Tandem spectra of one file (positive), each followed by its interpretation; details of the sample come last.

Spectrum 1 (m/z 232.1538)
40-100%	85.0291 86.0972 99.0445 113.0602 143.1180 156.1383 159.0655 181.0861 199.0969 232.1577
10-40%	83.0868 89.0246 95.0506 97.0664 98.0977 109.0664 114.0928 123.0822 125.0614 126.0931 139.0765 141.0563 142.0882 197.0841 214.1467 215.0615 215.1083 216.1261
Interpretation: Ion formula C11H22NO4+; adduct and structure open. This scan alone may not settle the call. tR 51 s.

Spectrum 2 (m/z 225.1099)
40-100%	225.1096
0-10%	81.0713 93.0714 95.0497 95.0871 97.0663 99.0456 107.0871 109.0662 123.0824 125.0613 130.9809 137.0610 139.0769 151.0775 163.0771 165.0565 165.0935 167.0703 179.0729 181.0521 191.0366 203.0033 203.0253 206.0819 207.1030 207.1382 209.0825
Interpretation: Ion formula probably C10H18NaO4+. This scan alone may not settle the call. tR 49 s.

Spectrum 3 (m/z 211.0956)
40-100%	149.0598 [C9H9O2+ (C2H6O2 lost)] 167.0703 [C9H11O3+ (C2H4O lost)]
10-40%	105.0339 [C7H5O+] 125.0599 [C7H9O2+ (C4H6O2 lost)] 151.0390 [C8H7O3+ (C3H8O lost)] 168.0744 193.0135 211.0978 [C11H15O4+ precursor]
0-10%	81.0712 93.0714 95.0497 [C6H7O+] 95.0869 99.0447 [C5H7O2+] 107.0872 109.0652 [C7H9O+] 109.1026 111.0457 121.0666 123.0446 [C7H7O2+ (C4H8O2 lost)] 135.0457 135.0824 137.0598 [C8H9O2+ (C3H6O2 lost)] 153.0546 [C8H9O3+ (C3H6O lost)] 165.0547 [C9H9O3+ (C2H6O lost)] 165.0935 181.0887 193.0890 195.0675
Interpretation: Ion formula probably C11H15O4+. This scan alone may not settle the call. tR 52 s.

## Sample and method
Listed for the study as a whole: Homo sapiens, environmental samples
Instrument: Orbitrap (Q-Exactive)
Study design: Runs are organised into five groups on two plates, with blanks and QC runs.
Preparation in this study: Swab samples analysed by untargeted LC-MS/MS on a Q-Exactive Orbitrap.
Sample: material: swab
Accession: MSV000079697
